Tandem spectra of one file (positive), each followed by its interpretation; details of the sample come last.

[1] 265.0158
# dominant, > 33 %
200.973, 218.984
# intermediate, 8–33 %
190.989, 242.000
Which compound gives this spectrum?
Likely metal adduct ion. Estimated probability 0.66. Retention 0.6 min.

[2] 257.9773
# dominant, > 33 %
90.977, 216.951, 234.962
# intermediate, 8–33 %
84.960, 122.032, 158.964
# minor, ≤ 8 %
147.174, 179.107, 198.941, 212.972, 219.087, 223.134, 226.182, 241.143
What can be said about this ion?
Likely inorganic or metal-containing ion. Estimated probability 0.80. Retention 0.6 min.

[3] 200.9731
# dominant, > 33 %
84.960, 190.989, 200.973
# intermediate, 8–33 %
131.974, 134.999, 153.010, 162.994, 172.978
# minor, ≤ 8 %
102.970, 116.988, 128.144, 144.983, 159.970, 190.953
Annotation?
Likely calcium adduct ion: CaC8H3NO3+. Estimated probability 0.93. Retention 0.6 min.

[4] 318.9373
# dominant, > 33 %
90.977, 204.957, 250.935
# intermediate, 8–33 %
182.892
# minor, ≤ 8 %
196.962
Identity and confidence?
Likely inorganic or metal-containing ion. Estimated probability 0.80. Retention 0.6 min.

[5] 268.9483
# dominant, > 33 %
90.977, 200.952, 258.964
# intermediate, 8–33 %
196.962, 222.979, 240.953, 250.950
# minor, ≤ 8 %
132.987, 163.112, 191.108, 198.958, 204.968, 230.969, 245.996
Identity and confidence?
Likely inorganic or metal-containing ion. Estimated probability 0.80. Retention 0.6 min.

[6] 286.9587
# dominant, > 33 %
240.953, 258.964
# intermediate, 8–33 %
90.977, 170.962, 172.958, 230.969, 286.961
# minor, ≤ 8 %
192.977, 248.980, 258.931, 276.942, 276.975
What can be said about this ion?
Likely inorganic or metal-containing ion. Estimated probability 0.80. Retention 0.6 min.

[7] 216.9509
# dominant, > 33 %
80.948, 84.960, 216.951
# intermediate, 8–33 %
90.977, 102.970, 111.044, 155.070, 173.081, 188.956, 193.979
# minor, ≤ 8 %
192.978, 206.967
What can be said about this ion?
Likely inorganic or metal-containing ion. Estimated probability 0.80. Retention 0.6 min.

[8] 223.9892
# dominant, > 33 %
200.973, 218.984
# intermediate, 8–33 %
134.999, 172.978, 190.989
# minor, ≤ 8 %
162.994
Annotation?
Likely metal adduct ion. Estimated probability 0.58. Retention 0.6 min.

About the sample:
Source given for the study: Ocean Environmental Samples
Acquired on: Q Exactive
This injection: method: Q Exactive
Dataset: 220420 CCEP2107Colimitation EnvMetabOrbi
